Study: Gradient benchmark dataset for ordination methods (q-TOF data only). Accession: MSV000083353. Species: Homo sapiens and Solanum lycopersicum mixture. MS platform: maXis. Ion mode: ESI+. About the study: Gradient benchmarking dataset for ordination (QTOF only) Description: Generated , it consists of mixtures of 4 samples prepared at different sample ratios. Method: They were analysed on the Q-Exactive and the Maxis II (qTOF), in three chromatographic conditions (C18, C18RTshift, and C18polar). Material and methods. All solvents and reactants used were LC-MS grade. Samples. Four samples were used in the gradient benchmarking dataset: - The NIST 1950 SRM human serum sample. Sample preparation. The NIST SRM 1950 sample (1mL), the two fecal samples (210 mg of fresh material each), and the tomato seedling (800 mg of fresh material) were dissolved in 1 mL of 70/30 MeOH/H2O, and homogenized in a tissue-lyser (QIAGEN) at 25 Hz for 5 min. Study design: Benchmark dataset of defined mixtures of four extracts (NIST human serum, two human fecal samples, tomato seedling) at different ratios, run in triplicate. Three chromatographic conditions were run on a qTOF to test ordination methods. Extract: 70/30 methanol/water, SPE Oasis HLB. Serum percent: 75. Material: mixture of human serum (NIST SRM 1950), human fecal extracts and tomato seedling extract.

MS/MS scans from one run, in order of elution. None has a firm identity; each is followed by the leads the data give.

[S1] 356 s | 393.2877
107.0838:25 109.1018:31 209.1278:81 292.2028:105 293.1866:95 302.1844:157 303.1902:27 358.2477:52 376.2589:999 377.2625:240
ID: Tentatively CC(C)(C)C(=O)Nc1cc(NC(=O)C(C)(C)C)cc(NC(=O)C(C)(C)C)c1 or a related isomer (C21H33N3O3, [M+NH4]+). Class: Benzene and substituted derivatives. (p = 0.52).
Possible structures for C21H33N3O3 [M+NH4]+ (probability): CC(C)(C)C(=O)Nc1cc(NC(=O)C(C)(C)C)cc(NC(=O)C(C)(C)C)c1: 0.39; N-[3,5-bis(2-methylbutanoylamino)phenyl]-2-methylbutanamide, CCC(C)C(=O)Nc1cc(NC(=O)C(C)CC)cc(NC(=O)C(C)CC)c1: 0.05; none of these: 0.56
Fragment ions: m/z 376.2589 C21H34N3O3+ (NH3 lost); m/z 358.2477 C21H32N3O2+ (H2O + NH3 lost); m/z 293.1866 C16H25N2O3+; m/z 209.1278 C11H17N2O2+

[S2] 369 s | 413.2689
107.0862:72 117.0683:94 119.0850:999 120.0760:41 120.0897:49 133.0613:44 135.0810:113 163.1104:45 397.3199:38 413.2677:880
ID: Tentatively 7alpha-hydroxy-3-oxo-5beta-cholan-24-oate, CC(CCC(=O)O)C1CCC2C3C(O)CC4CC(=O)CCC4(C)C3CCC12C or a related isomer (C24H38O4, [M+Na]+). (p = 0.54).
Possible structures for C24H38O4 [M+Na]+ (probability): 7alpha-hydroxy-3-oxo-5beta-cholan-24-oate, CC(CCC(=O)O)C1CCC2C3C(O)CC4CC(=O)CCC4(C)C3CCC12C: 0.26; CC(CCC(=O)O)C1CCC2C3CC(=O)C4CC(O)CCC4(C)C3CCC12C: 0.17; Apocholic acid, CC(CCC(=O)O)C1CCC2=C3CCC4CC(O)CCC4(C)C3CC(O)C21C: 0.13; 3beta-Hydroxy-11-oxo-5beta-cholan-24-oic Acid, CC(CCC(=O)O)C1CCC2C3CCC4CC(O)CCC4(C)C3C(=O)CC12C: 0.07; none of these: 0.37
Fragment ions: m/z 413.2677 precursor; m/z 163.1104 C11H15O+; m/z 135.0810 C9H11O+; m/z 133.0613 C7H10NaO+; m/z 119.0850 C9H11+; m/z 107.0862 C8H11+

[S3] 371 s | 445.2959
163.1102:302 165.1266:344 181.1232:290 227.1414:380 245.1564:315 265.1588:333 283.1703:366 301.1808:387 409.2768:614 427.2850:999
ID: The ion is C27H41O5+. A better scan would help confirm this.

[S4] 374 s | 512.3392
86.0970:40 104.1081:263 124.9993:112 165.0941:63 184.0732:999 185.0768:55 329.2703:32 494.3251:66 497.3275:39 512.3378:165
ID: A weak lead: LPC 16:0;O, C24H50NO8P, [M+H]+. (p = 0.80).
Fragment ions: m/z 512.3378 precursor; m/z 494.3251 C24H49NO7P+ (H2O lost); m/z 184.0732 C5H15NO4P+; m/z 124.9993 C2H6O4P+; m/z 86.0970 C5H12N+

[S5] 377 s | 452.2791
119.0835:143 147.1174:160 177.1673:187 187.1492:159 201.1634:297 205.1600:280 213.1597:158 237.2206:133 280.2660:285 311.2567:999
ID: Tentative composition C21H43NO7P+. Class: Glycerophospholipids. (p = 0.76).
Fragment ions: m/z 311.2567 C19H35O3+; m/z 237.2206 C16H29O+; m/z 201.1634 C15H21+; m/z 147.1174 C11H15+

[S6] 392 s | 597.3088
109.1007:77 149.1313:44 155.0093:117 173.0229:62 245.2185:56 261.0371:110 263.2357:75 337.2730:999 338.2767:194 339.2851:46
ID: A weak lead: LPI 18:2, C27H49O12P, [M+H]+. (p = 0.58).
Fragment ions: m/z 337.2730 C21H37O3+; m/z 263.2357 C18H31O+; m/z 261.0371 C6H14O9P+; m/z 155.0093 C3H8O5P+; m/z 149.1313 C11H17+; m/z 109.1007 C8H13+

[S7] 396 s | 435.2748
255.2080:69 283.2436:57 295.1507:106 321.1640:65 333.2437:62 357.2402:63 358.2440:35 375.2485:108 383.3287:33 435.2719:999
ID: Tentative composition C23H40NaO6+.

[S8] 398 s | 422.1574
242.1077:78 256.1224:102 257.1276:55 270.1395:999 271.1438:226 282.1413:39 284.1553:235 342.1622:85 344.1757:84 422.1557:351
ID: Tentatively CC(C)c1nc(N(C)S(C)(=O)=O)nc(-c2ccc(F)cc2)c1C=CC1OCCO1 or a related isomer (C20H24FN3O4S, [M+H]+). (p = 0.52).
Fragment ions: m/z 422.1557 precursor; m/z 344.1757 C19H23FN3O2+ (CH2O2S lost); m/z 284.1553 C17H19FN3+; m/z 270.1395 C16H17FN3+; m/z 242.1077 C14H13FN3+

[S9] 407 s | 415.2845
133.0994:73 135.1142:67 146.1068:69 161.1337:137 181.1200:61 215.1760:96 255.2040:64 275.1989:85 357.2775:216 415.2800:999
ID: Tentatively ChenoDeoxyCholic acid, CC(CCC(=O)O)C1CCC2C3C(O)CC4CC(O)CCC4(C)C3CCC12C or a related isomer (C24H40O4, [M+Na]+). Class: Steroids and steroid derivatives. (p = 0.70).
Possible structures for C24H40O4 [M+Na]+ (probability): Deoxycholic acid, CC(CCC(=O)O)C1CCC2C3CCC4CC(O)CCC4(C)C3CC(O)C12C: 0.07; ChenoDeoxyCholic acid, CC(CCC(=O)O)C1CCC2C3C(O)CC4CC(O)CCC4(C)C3CCC12C: 0.06; Hyodeoxycholic acid, CC(CCC(=O)O)C1CCC2C3CC(O)C4CC(O)CCC4(C)C3CCC12C: 0.04; 1beta,3alpha-Dihydroxy-5beta-cholan-24-oic Acid, CC(CCC(=O)O)C1CCC2C3CCC4CC(O)CC(O)C4(C)C3CCC12C: 0.03; none of these: 0.80
Fragment ions: m/z 415.2800 precursor; m/z 181.1200 C9H18NaO2+

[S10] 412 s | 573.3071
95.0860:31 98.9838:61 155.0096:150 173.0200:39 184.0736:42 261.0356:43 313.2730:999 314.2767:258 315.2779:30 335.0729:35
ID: Likely the lipid LPI 16:0 (C25H49O12P, [M+H]+). (p = 0.90).
Fragment ions: m/z 313.2730 C19H37O3+; m/z 261.0356 C6H14O9P+; m/z 155.0096 C3H8O5P+; m/z 98.9838 H4O4P+

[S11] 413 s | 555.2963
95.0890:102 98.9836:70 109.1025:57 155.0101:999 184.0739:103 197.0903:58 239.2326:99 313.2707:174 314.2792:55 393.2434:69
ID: Likely the lipid LPI 16:0 (C25H49O12P, [M+H-H2O]+). A better scan would help confirm this. (p = 0.70).
Fragment ions: m/z 155.0101 C3H8O5P+; m/z 98.9836 H4O4P+

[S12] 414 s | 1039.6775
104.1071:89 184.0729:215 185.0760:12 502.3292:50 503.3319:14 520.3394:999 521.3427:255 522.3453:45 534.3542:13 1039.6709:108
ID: Tentative composition C52H101N2O14P2+. Some main peaks are unassigned, so the spectrum may be mixed.

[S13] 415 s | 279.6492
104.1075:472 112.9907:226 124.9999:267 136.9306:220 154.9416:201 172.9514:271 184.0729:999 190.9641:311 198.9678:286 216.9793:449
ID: No confident formula. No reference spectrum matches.

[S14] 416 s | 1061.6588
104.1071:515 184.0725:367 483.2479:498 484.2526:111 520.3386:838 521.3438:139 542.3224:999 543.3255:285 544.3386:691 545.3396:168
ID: Tentative composition C52H100N2NaO14P2+. Some main peaks are unassigned, so the spectrum may be mixed.

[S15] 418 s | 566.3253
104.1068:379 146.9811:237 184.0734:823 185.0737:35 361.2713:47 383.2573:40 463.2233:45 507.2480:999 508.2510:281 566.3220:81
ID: A weak lead: LPC 20:4, C28H50NO7P, [M+Na]+. (p = 0.57).
Fragment ions: m/z 566.3220 precursor; m/z 507.2480 C25H41NaO7P+ (C3H9N lost); m/z 383.2573 C25H35O3+; m/z 146.9811 C2H5NaO4P+; m/z 104.1068 C5H14NO+

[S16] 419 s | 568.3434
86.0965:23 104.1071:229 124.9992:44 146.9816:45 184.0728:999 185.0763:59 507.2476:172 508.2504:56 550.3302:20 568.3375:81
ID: A weak lead: LPC 22:6, C30H50NO7P, [M+H]+. (p = 0.64).
Fragment ions: m/z 568.3375 precursor; m/z 184.0728 C5H15NO4P+; m/z 124.9992 C2H6O4P+; m/z 104.1071 C5H14NO+

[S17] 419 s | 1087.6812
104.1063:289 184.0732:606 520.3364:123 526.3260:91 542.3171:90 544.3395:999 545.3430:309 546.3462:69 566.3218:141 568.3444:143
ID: The ion is C56H101N2O14P2+. Some main peaks are unassigned, so the spectrum may be mixed.

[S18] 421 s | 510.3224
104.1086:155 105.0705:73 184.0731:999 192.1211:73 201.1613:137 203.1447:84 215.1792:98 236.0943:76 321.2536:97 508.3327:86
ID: C24H49NO8P+; most likely C24H48NO8P as [M+H]+. No structure assigned. Class: Glycerophospholipids. (p = 0.79).
Fragment ions: m/z 321.2536 C17H38O3P+; m/z 215.1792 C16H23+; m/z 184.0731 C5H15NO4P+; m/z 105.0705 C8H9+

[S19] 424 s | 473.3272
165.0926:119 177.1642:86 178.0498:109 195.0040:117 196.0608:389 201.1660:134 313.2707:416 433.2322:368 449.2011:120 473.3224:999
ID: No confident formula. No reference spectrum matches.

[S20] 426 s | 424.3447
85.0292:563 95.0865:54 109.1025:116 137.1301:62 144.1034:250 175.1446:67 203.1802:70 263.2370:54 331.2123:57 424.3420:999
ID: The ion is C25H46NO4+. A better scan would help confirm this.

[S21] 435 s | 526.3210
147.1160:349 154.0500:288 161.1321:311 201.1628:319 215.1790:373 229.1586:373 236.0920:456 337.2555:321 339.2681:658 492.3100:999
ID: Fragments with one fitting formula: 161.1321 C12H17+, 154.0500 C7H8NO3+, 147.1160 C11H15+. No confident formula. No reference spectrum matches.

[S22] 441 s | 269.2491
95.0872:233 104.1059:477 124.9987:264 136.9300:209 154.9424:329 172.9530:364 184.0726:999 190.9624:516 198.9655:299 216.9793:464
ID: No confident formula. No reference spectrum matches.

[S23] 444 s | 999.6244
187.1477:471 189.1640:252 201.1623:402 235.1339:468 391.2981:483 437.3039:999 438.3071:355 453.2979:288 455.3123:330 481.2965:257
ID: No confident formula. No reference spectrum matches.

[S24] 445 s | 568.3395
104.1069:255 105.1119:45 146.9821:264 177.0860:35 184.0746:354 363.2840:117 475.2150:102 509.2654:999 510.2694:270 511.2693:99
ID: C28H52NNaO7P+; most likely C28H52NO7P as [M+Na]+. No structure assigned. Class: Glycerophospholipids. (p = 0.76).
Fragment ions: m/z 509.2654 C25H43NaO7P+ (C3H9N lost); m/z 184.0746 C12H10NO+; m/z 146.9821 C2H5NaO4P+; m/z 104.1069 C5H14NO+

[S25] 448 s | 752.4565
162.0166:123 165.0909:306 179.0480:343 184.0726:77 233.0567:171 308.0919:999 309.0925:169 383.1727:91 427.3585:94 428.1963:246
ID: C39H66N3O9S+; most likely C39H65N3O9S as [M+H]+. No structure assigned. (p = 0.89).
Fragment ions: m/z 428.1963 C20H32N2O6S+•; m/z 427.3585 C26H51O2S+; m/z 165.0909 C10H13O2+

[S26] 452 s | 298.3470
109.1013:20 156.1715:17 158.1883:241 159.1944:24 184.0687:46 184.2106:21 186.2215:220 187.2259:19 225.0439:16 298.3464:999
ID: No confident formula. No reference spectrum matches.

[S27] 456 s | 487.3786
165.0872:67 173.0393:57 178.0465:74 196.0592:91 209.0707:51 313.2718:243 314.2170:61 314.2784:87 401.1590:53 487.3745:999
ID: Tentative composition C29H52NaO4+. Another ion of the same compound would help confirm this.

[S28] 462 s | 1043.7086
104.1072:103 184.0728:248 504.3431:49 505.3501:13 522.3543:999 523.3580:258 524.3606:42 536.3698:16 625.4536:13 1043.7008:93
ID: The ion is C52H105N2O14P2+. Some main peaks are unassigned, so the spectrum may be mixed.

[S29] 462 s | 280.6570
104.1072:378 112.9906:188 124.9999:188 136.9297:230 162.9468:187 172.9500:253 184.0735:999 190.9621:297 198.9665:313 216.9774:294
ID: Likely inorganic or metal-containing ion. A better scan would help confirm this. (p = 0.78)

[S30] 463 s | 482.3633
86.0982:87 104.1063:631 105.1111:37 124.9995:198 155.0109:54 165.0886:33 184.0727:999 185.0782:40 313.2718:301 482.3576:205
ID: A weak lead: PC O-16:0, C24H52NO6P, [M+H]+. (p = 0.65).
Fragment ions: m/z 482.3576 precursor; m/z 313.2718 C19H37O3+; m/z 184.0727 C5H15NO4P+; m/z 155.0109 C3H8O5P+; m/z 124.9995 C2H6O4P+; m/z 104.1063 C5H14NO+

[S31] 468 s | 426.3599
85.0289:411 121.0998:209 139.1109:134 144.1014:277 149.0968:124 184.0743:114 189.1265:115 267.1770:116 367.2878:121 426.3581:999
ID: The ion is C25H48NO4+.

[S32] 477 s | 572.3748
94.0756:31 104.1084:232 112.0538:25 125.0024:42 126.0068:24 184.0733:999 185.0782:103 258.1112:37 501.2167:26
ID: A weak lead: LPC 22:4, C30H54NO7P, [M+H]+. (p = 0.52).
Fragment ions: m/z 184.0733 C5H15NO4P+

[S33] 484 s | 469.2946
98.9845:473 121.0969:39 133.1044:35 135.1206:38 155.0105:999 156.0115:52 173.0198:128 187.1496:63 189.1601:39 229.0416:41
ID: C22H46O8P+; most likely C22H45O8P as [M+H]+. No structure assigned. Class: Glycerophospholipids. (p = 0.86).
Fragment ions: m/z 173.0198 C3H10O6P+; m/z 155.0105 C3H8O5P+; m/z 98.9845 H4O4P+

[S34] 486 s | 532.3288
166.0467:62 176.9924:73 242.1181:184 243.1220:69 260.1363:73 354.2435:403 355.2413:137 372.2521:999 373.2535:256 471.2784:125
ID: Tentative composition C28H47NNaO7+. A better scan would help confirm this. (p = 0.79).
Fragment ions: m/z 242.1181 C15H16NO2+; m/z 166.0467 C6H9NNaO3+
